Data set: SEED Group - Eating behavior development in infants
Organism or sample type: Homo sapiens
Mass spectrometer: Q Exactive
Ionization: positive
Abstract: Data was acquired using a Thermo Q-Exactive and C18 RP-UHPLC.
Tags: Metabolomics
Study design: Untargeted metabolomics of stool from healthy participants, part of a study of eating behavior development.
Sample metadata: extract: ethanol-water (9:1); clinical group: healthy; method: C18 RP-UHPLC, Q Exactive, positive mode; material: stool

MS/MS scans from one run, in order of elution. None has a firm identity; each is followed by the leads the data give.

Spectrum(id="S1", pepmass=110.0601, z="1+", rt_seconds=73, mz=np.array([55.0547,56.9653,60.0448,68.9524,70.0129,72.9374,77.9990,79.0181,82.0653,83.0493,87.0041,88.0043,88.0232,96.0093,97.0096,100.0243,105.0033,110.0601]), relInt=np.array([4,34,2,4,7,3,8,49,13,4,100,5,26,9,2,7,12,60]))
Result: Tentative composition C6H8NO+. A better scan would help confirm this. Much of the strong signal is not assigned to this ion.

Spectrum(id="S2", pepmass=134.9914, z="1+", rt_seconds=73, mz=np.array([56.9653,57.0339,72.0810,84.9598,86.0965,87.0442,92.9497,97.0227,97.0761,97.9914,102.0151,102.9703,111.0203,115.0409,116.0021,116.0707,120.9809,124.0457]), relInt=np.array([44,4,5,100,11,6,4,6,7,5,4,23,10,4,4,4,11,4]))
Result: Reads as inorganic or metal-containing ion. A better scan would help confirm this. Confidence 0.78.

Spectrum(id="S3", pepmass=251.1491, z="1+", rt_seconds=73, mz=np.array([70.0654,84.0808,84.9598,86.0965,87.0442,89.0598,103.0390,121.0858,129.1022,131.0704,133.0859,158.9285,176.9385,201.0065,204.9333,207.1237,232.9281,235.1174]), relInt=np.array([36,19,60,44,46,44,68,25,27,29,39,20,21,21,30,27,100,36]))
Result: By mass alone: 121.0858 C5H13O3+, 103.0390 C4H7O3+, 89.0598 C4H9O2+, 87.0442 C4H7O2+, 86.0965 C5H12N+, 84.0808 C5H10N+, 70.0654 C4H8N+.

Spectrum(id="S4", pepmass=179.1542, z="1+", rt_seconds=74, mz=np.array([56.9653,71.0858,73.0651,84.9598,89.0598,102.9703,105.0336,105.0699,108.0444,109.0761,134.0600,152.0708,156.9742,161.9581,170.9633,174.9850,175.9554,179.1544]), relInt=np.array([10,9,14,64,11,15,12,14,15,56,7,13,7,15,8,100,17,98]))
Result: Ion formula C11H19N2+; adduct and structure open. A better scan would help confirm this. Much of the strong signal is not assigned to this ion.

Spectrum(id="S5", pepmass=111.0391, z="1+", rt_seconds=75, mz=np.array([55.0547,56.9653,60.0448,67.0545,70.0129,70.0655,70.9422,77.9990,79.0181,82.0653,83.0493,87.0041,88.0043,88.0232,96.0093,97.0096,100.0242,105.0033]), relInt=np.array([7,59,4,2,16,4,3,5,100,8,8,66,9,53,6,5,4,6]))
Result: No confident match or formula.

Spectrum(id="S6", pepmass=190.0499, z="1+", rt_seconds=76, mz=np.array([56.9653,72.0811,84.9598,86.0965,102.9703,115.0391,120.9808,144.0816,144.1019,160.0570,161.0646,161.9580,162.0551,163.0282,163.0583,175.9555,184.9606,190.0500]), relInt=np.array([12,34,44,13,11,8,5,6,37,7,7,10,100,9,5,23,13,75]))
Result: Tentatively Kynurenic acid, O=C(O)c1cc(=O)c2ccccc2[nH]1 (C10H7NO3, [M+H]+). Much of the strong signal is not assigned to this ion.

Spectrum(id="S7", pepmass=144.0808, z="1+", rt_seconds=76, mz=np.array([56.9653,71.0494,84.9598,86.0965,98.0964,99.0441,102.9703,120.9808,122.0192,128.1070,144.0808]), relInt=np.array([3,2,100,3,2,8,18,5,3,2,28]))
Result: Tentative composition C10H10N+. Much of the strong signal is not assigned to this ion.

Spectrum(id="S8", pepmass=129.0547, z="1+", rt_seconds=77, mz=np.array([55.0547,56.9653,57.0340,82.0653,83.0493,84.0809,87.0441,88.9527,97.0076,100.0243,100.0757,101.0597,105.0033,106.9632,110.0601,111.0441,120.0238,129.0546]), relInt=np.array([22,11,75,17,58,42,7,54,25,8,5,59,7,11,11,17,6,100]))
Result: Precursor loses H2O to 111.0441, CO to 101.0597, CH2O2 to 83.0493, C2H2O3 to 55.0547. By mass alone: 87.0441 C4H7O2+, 83.0493 C5H7O+, 57.0340 C3H5O+, 55.0547 C4H7+.

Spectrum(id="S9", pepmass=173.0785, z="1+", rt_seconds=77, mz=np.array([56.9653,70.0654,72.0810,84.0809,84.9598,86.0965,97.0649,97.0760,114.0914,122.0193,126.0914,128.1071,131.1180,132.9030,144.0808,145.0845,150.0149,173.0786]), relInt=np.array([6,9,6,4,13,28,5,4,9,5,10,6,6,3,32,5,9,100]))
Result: By mass alone: 97.0760 C5H9N2+, 70.0654 C4H8N+.

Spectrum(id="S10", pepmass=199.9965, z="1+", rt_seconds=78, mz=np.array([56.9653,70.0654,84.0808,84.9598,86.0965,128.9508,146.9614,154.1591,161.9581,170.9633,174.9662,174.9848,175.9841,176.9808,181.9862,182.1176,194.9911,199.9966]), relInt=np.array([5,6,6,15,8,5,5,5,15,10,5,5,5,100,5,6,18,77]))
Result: Reads as inorganic or metal-containing ion. Confidence 0.80.

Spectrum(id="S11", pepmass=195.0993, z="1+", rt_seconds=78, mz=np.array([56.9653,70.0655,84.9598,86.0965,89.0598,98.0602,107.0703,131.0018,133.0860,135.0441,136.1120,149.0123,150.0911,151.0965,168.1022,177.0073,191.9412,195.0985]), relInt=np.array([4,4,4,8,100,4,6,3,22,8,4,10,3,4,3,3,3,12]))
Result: By mass alone: 107.0703 C4H11O3+, 89.0598 C4H9O2+, 86.0965 C5H12N+.

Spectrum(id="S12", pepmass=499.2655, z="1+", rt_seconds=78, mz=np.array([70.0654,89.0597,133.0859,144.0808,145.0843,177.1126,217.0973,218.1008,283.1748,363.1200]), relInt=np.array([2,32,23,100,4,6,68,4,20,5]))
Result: By mass alone: 144.0808 C10H10N+, 89.0597 C4H9O2+.

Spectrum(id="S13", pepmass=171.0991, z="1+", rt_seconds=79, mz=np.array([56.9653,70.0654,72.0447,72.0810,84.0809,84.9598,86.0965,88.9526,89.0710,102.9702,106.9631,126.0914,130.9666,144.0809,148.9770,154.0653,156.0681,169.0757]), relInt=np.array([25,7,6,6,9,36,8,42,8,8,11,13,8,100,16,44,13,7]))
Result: Unassigned.

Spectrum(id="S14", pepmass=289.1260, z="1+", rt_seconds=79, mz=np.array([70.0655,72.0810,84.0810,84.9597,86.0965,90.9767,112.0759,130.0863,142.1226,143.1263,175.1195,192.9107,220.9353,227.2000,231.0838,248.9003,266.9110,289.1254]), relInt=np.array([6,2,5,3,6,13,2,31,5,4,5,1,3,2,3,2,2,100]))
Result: By mass alone: 112.0759 C6H10NO+, 86.0965 C5H12N+, 84.0810 C5H10N+, 72.0810 C4H10N+, 70.0655 C4H8N+.

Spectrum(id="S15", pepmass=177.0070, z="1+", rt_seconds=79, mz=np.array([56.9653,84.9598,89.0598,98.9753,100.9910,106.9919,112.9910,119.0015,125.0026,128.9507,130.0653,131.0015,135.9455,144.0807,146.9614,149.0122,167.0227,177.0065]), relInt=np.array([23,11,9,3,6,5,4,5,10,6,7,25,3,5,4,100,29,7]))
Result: Reads as metal adduct ion. Confidence 0.85.

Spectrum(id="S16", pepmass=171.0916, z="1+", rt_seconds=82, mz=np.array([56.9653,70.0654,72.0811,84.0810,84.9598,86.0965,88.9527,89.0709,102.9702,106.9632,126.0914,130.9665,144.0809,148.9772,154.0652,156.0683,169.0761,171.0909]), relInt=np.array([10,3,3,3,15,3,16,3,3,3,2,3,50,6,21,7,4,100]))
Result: Ion C11H11N2+, likely [M+H]+ of C11H10N2; structure open. Confidence 0.81.
Assigned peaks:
- 144.0809 C10H10N+ loss of HCN
- 154.0652 C11H8N+ loss of NH3
- 156.0683 C10H8N2+•
- 171.0909 C11H11N2+ precursor

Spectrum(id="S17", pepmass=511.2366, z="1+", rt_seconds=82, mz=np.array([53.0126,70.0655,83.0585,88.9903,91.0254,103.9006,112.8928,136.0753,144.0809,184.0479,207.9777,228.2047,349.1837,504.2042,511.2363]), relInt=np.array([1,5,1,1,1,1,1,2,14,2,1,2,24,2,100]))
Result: Precursor loses C6H10O5 to 349.1837. By mass alone: 144.0809 C10H10N+, 70.0655 C4H8N+.

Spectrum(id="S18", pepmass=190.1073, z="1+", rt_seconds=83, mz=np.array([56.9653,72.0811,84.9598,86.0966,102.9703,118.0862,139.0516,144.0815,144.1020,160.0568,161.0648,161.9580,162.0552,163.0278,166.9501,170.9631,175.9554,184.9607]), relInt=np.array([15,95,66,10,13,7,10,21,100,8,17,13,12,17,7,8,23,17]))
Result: Ion formula C8H16NO4+; adduct and structure open. Much of the strong signal is not assigned to this ion.

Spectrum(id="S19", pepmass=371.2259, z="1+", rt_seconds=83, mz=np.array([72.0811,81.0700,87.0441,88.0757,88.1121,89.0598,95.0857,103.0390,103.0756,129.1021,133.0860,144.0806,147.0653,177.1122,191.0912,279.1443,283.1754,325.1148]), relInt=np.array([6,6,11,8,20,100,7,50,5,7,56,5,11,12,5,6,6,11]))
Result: Likely Octaethylene glycol, OCCOCCOCCOCCOCCOCCOCCOCCO (C16H34O9, [M+H]+). Confidence 0.80.
Assigned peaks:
- 81.0700 C6H9+
- 87.0441 C4H7O2+
- 89.0598 C4H9O2+ (piece *CCOCCO)
- 95.0857 C7H11+
- 103.0390 C4H7O3+
- 103.0756 C5H11O2+
- 147.0653 C6H11O4+
- 177.1122 C8H17O4+ (piece *CCOCCOCCOCCO)
- 191.0912 C8H15O5+
- 283.1754 C12H27O7+ (piece *OCCOCCOCCOCCOCCOCCO)
Possible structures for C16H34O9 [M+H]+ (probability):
- Octaethylene glycol, OCCOCCOCCOCCOCCOCCOCCOCCO 0.80
- not listed 0.20

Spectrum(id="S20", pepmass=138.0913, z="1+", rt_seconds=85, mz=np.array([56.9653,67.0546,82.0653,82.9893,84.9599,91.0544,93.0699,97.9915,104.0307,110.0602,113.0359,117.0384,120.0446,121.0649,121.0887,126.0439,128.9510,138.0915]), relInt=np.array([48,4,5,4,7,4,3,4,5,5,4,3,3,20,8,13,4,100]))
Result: Ion C8H12NO+, likely [M+H]+ of C8H11NO; structure open.

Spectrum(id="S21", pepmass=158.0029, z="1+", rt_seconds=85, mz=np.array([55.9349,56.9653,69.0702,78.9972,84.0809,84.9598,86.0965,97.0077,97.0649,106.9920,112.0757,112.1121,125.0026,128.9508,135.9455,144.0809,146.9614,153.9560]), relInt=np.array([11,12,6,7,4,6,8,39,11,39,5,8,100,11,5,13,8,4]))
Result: No confident match or formula.

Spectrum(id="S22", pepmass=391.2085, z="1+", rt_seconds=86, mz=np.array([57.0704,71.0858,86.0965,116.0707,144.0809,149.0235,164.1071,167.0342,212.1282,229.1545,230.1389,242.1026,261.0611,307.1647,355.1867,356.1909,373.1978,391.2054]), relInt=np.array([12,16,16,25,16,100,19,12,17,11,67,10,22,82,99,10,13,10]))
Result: Ion C17H31N2O8+, likely [M+H]+ of C17H30N2O8; structure open. Class: Carboxylic acids and derivatives. A better scan would help confirm this. Confidence 0.89.
Assigned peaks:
- 57.0704 C4H9+
- 71.0858 C5H11+
- 86.0965 C5H12N+
- 116.0707 C5H10NO2+
- 144.0809 C10H10N+
- 149.0235 C8H5O3+
- 164.1071 C10H14NO+
- 167.0342 C8H7O4+
- 212.1282 C11H18NO3+
- 229.1545 C11H21N2O3+
- 230.1389 C11H20NO4+
- 242.1026 C11H16NO5+
- 261.0611 C10H13O8+
- 307.1647 C16H23N2O4+ loss of CH8O4
- 355.1867 C17H27N2O6+ loss of 2 H2O
- 373.1978 C17H29N2O7+ loss of H2O
- 391.2054 C17H31N2O8+ precursor
Possible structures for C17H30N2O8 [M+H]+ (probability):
- CC(C)CC(NCC(=O)C(O)C(O)C(O)CO)C(=O)N1CCCC1C(=O)O (in silico) 0.12
- not listed 0.88

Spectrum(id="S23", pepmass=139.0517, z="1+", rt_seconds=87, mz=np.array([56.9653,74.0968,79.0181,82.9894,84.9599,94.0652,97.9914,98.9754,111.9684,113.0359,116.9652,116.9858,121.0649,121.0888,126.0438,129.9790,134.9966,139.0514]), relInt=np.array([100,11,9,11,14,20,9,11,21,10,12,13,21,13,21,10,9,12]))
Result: Precursor loses C4H8 to 82.9894. By mass alone: 79.0181 C5H3O+.

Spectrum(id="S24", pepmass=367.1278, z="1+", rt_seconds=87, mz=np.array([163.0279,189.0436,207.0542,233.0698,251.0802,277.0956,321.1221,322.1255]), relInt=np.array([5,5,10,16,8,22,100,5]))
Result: Formula candidates: C12H23N4O7S+, score 0.22. Precursor loses CH2O2 to 321.1221.

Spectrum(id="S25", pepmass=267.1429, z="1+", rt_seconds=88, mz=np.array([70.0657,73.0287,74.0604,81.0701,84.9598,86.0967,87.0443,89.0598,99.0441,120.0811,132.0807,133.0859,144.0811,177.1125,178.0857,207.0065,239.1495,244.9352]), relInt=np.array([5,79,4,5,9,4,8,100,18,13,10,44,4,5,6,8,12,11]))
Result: Formula candidates: C11H23O7+, score 0.24. By mass alone: 89.0598 C4H9O2+, 87.0443 C4H7O2+, 73.0287 C3H5O2+.
